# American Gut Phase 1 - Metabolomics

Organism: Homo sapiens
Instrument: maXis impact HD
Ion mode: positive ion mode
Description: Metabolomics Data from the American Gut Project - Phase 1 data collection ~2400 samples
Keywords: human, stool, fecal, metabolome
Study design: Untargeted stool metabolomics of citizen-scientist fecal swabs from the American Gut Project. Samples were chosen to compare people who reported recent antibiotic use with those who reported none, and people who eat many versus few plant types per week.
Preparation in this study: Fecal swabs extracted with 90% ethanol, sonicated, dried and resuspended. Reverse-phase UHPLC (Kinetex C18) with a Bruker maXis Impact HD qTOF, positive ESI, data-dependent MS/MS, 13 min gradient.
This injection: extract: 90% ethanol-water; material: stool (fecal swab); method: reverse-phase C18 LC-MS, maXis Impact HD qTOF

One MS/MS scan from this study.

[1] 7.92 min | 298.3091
(298.308,100)(C19H40NO+ (precursor))  (256.263,39)(C16H34NO+)  (257.268,8)  (255.064,4)  (95.085,4)(C7H11+)
(88.075,3)(C4H10NO+)  (204.881,3)  (238.254,3)  (283.026,3)  (130.120,3)
(81.068,3)(C6H9+)  (254.283,3)(C17H36N+)  (139.111,2)(C9H15O+)  (256.763,2)
ID: Likely formula C19H39NO ([M+H]+, ion C19H40NO+). Estimated probability 0.74.
